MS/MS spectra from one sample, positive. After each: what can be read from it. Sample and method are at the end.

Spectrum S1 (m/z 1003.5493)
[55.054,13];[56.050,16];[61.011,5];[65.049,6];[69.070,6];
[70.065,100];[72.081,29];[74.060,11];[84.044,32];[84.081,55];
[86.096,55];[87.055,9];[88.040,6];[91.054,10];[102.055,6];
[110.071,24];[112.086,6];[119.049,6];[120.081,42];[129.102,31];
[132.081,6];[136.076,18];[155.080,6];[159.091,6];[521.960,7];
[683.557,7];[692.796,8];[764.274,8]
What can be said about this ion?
By mass alone: 136.076 C8H10NO+, 132.081 C9H10N+, 129.102 C6H13N2O+, 120.081 C8H10N+, 112.086 C5H10N3+, 110.071 C5H8N3+, 102.055 C4H8NO2+, 91.054 C7H7+, 88.040 C3H6NO2+, 87.055 C3H7N2O+, 86.096 C5H12N+, 84.081 C5H10N+, 84.044 C4H6NO+, 74.060 C3H8NO+, 72.081 C4H10N+, 70.065 C4H8N+, 69.070 C5H9+, 56.050 C3H6N+, 55.054 C4H7+. Possible markers: 136.076 (tyrosine immonium), 120.081 (phenylalanine immonium), 110.071 (histidine immonium). No confident formula. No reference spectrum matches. RT 5.4 min.

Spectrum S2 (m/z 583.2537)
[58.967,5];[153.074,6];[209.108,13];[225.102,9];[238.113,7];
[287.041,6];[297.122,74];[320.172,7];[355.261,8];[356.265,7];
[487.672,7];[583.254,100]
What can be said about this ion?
Likely formula C33H34N4O6 ([M+H]+, ion C33H35N4O6+). RT 6.1 min.
Assigned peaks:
209.108 = C14H13N2+
225.102 = C14H13N2O+
287.041 = C12H7N4O5+
297.122 = C17H17N2O3+
583.254 = C33H35N4O6+ (precursor)

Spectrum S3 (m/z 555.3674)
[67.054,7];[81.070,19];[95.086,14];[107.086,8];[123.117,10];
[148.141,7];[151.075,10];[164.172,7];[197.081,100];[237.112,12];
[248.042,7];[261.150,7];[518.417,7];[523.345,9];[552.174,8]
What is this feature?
Tentative composition C34H51O6+. RT 9.1 min.
Assigned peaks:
67.054 = C5H7+
81.070 = C6H9+
95.086 = C7H11+
107.086 = C8H11+
123.117 = C9H15+
151.075 = C9H11O2+
197.081 = C10H13O4+
237.112 = C13H17O4+

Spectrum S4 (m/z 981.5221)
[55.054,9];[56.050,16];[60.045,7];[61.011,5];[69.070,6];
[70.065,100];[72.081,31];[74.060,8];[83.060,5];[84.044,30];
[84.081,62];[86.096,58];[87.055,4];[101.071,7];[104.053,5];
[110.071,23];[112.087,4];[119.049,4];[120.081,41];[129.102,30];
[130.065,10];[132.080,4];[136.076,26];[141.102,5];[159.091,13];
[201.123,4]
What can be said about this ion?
By mass alone: 159.091 C10H11N2+, 136.076 C8H10NO+, 130.065 C9H8N+, 129.102 C6H13N2O+, 120.081 C8H10N+, 110.071 C5H8N3+, 101.071 C4H9N2O+, 86.096 C5H12N+, 84.081 C5H10N+, 84.044 C4H6NO+, 83.060 C4H7N2+, 74.060 C3H8NO+, 72.081 C4H10N+, 70.065 C4H8N+, 69.070 C5H9+, 60.045 C2H6NO+, 56.050 C3H6N+, 55.054 C4H7+. Possible markers: 136.076 (tyrosine immonium), 120.081 (phenylalanine immonium), 110.071 (histidine immonium). No confident formula. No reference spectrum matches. RT 5.0 min.

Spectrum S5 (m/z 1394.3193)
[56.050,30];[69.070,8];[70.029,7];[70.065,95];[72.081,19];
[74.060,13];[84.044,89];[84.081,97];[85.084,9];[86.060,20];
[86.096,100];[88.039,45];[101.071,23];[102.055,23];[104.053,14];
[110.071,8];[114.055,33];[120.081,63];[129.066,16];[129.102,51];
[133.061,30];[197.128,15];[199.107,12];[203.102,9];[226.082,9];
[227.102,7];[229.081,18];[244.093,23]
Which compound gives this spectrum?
By mass alone: 129.102 C6H13N2O+, 129.066 C5H9N2O2+, 120.081 C8H10N+, 114.055 C5H8NO2+, 110.071 C5H8N3+, 102.055 C4H8NO2+, 101.071 C4H9N2O+, 88.039 C3H6NO2+, 86.096 C5H12N+, 86.060 C4H8NO+, 84.081 C5H10N+, 84.044 C4H6NO+, 74.060 C3H8NO+, 72.081 C4H10N+, 70.065 C4H8N+, 70.029 C3H4NO+, 69.070 C5H9+, 56.050 C3H6N+. Possible markers: 120.081 (phenylalanine immonium), 86.096 (leucine or isoleucine immonium), 84.081 (lysine or pipecolate immonium). No confident formula. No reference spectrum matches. RT 5.2 min.

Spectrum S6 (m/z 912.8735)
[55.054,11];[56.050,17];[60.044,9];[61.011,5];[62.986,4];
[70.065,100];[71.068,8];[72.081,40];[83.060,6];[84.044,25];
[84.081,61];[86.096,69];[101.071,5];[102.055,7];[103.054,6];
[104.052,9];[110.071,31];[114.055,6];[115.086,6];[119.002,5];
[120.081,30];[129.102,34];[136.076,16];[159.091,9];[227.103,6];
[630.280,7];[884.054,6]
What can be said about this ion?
By mass alone: 159.091 C10H11N2+, 136.076 C8H10NO+, 129.102 C6H13N2O+, 120.081 C8H10N+, 115.086 C5H11N2O+, 114.055 C5H8NO2+, 110.071 C5H8N3+, 103.054 C8H7+, 102.055 C4H8NO2+, 101.071 C4H9N2O+, 86.096 C5H12N+, 84.081 C5H10N+, 84.044 C4H6NO+, 83.060 C4H7N2+, 72.081 C4H10N+, 70.065 C4H8N+, 60.044 C2H6NO+, 56.050 C3H6N+, 55.054 C4H7+. Possible markers: 136.076 (tyrosine immonium), 120.081 (phenylalanine immonium), 110.071 (histidine immonium). No confident formula. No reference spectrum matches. RT 5.3 min.

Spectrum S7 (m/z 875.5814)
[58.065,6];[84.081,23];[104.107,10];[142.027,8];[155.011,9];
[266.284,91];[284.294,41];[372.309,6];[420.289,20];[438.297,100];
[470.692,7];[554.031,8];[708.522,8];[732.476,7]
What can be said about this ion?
The ion at 438.297 would be the monomer if this is a proton-bound dimer. By mass alone: 104.107 C5H14NO+, 84.081 C5H10N+, 58.065 C3H8N+. Possible markers: 84.081 (lysine or pipecolate immonium). No confident formula. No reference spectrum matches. RT 7.8 min.

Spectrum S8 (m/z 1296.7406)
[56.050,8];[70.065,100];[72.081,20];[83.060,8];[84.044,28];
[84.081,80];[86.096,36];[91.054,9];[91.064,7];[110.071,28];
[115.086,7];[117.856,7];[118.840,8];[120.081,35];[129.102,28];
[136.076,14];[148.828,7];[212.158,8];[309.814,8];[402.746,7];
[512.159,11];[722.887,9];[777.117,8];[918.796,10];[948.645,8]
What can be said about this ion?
By mass alone: 136.076 C8H10NO+, 129.102 C6H13N2O+, 120.081 C8H10N+, 115.086 C5H11N2O+, 110.071 C5H8N3+, 91.054 C7H7+, 86.096 C5H12N+, 84.081 C5H10N+, 84.044 C4H6NO+, 83.060 C4H7N2+, 72.081 C4H10N+, 70.065 C4H8N+, 56.050 C3H6N+. Possible markers: 120.081 (phenylalanine immonium), 110.071 (histidine immonium), 86.096 (leucine or isoleucine immonium). No confident formula. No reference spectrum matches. RT 5.0 min.

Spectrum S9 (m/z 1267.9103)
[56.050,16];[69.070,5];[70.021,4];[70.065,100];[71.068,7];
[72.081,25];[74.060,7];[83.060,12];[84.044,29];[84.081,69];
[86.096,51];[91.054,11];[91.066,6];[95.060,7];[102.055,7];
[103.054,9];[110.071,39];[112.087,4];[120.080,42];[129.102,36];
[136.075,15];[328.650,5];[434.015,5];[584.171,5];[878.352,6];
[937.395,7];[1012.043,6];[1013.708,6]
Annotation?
By mass alone: 136.075 C8H10NO+, 129.102 C6H13N2O+, 120.080 C8H10N+, 110.071 C5H8N3+, 103.054 C8H7+, 102.055 C4H8NO2+, 95.060 C5H7N2+, 91.054 C7H7+, 86.096 C5H12N+, 84.081 C5H10N+, 84.044 C4H6NO+, 83.060 C4H7N2+, 74.060 C3H8NO+, 72.081 C4H10N+, 70.065 C4H8N+, 56.050 C3H6N+. Possible markers: 120.080 (phenylalanine immonium), 110.071 (histidine immonium), 86.096 (leucine or isoleucine immonium). No confident formula. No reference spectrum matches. RT 5.0 min.

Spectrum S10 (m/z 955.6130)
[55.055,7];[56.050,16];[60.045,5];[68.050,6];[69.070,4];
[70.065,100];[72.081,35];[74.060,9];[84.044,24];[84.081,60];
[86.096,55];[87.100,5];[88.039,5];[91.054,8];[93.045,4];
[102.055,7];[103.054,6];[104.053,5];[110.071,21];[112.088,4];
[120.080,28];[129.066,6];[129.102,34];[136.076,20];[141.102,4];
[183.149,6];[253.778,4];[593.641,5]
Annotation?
By mass alone: 136.076 C8H10NO+, 129.102 C6H13N2O+, 129.066 C5H9N2O2+, 120.080 C8H10N+, 110.071 C5H8N3+, 103.054 C8H7+, 102.055 C4H8NO2+, 91.054 C7H7+, 86.096 C5H12N+, 84.081 C5H10N+, 84.044 C4H6NO+, 74.060 C3H8NO+, 72.081 C4H10N+, 70.065 C4H8N+, 68.050 C4H6N+, 56.050 C3H6N+, 55.055 C4H7+. Possible markers: 136.076 (tyrosine immonium), 120.080 (phenylalanine immonium), 110.071 (histidine immonium). No confident formula. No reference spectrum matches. RT 5.3 min.

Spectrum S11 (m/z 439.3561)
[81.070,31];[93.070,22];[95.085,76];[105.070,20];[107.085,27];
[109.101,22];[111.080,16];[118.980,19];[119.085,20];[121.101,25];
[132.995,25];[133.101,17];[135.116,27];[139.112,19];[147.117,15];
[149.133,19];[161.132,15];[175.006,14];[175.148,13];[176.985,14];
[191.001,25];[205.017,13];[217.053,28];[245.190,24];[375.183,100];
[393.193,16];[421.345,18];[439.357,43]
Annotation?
Ion formula C30H47O2+; adduct and structure open. RT 8.0 min.
Assigned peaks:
81.070 = C6H9+
93.070 = C7H9+
95.085 = C7H11+
105.070 = C8H9+
107.085 = C8H11+
109.101 = C8H13+
111.080 = C7H11O+
119.085 = C9H11+
121.101 = C9H13+
133.101 = C10H13+
135.116 = C10H15+
139.112 = C9H15O+
147.117 = C11H15+
149.133 = C11H17+
161.132 = C12H17+
175.148 = C13H19+
245.190 = C17H25O+
421.345 = C30H45O+ loss of H2O
439.357 = C30H47O2+ (precursor)

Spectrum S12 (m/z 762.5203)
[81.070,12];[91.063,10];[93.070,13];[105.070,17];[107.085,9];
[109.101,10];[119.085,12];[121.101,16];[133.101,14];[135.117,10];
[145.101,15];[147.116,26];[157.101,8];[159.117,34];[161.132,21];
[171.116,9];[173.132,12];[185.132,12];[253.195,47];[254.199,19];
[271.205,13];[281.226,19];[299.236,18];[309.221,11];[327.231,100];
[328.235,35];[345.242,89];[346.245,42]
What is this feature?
Tentative composition C44H73O10+. The selected precursor is its M+1 isotope peak. RT 5.3 min.

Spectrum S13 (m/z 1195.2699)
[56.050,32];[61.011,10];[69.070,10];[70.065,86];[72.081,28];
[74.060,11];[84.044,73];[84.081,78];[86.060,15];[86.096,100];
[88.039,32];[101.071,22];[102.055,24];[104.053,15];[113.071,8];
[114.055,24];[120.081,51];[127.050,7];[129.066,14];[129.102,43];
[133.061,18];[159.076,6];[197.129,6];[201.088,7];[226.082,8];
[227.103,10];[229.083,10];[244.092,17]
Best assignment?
By mass alone: 159.076 C6H11N2O3+, 129.102 C6H13N2O+, 129.066 C5H9N2O2+, 127.050 C5H7N2O2+, 120.081 C8H10N+, 114.055 C5H8NO2+, 113.071 C5H9N2O+, 102.055 C4H8NO2+, 101.071 C4H9N2O+, 88.039 C3H6NO2+, 86.096 C5H12N+, 86.060 C4H8NO+, 84.081 C5H10N+, 84.044 C4H6NO+, 74.060 C3H8NO+, 72.081 C4H10N+, 70.065 C4H8N+, 69.070 C5H9+, 56.050 C3H6N+. Possible markers: 120.081 (phenylalanine immonium), 86.096 (leucine or isoleucine immonium), 84.081 (lysine or pipecolate immonium). No confident formula. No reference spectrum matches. RT 5.2 min.

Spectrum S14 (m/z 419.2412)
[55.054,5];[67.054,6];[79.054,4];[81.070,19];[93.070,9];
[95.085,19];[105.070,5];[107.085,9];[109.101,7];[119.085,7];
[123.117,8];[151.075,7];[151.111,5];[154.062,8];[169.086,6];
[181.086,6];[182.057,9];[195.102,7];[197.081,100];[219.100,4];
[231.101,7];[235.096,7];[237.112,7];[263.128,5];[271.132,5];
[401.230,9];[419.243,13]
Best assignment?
Likely formula C24H34O6 ([M+H]+, ion C24H35O6+). Class: Prenol lipids. RT 7.6 min.
Assigned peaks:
55.054 = C4H7+
67.054 = C5H7+
79.054 = C6H7+
81.070 = C6H9+
93.070 = C7H9+
95.085 = C7H11+
105.070 = C8H9+
107.085 = C8H11+
109.101 = C8H13+
119.085 = C9H11+
123.117 = C9H15+
151.075 = C9H11O2+
151.111 = C10H15O+
169.086 = C9H13O3+
181.086 = C10H13O3+
195.102 = C11H15O3+
197.081 = C10H13O4+
231.101 = C14H15O3+
235.096 = C13H15O4+
237.112 = C13H17O4+
263.128 = C15H19O4+
271.132 = C17H19O3+
401.230 = C24H33O5+ loss of H2O
419.243 = C24H35O6+ (precursor)
Candidates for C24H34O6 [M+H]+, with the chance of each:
COC1=C(OC)C(=O)C(CC=C(C)CCC=C(C)CCCC(C)C(=O)O)=C(C)C1=O (in silico): 11%
not listed: 89%

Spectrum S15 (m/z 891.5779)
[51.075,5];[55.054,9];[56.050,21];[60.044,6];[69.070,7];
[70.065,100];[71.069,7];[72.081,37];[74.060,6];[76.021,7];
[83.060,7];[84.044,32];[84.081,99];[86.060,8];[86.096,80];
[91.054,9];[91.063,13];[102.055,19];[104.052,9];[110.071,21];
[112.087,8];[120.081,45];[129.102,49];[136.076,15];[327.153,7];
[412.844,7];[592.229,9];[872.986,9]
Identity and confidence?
By mass alone: 136.076 C8H10NO+, 129.102 C6H13N2O+, 120.081 C8H10N+, 112.087 C5H10N3+, 110.071 C5H8N3+, 102.055 C4H8NO2+, 91.054 C7H7+, 86.096 C5H12N+, 86.060 C4H8NO+, 84.081 C5H10N+, 84.044 C4H6NO+, 83.060 C4H7N2+, 74.060 C3H8NO+, 72.081 C4H10N+, 70.065 C4H8N+, 69.070 C5H9+, 60.044 C2H6NO+, 56.050 C3H6N+, 55.054 C4H7+. Possible markers: 136.076 (tyrosine immonium), 120.081 (phenylalanine immonium), 110.071 (histidine immonium). No confident formula. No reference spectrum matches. RT 5.4 min.

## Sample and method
Species: Mus musculus
Mass spectrometer: Q Exactive
Extract: 70% methanol
Material: cecum
Dataset: BAAT knockout mouse metabolome
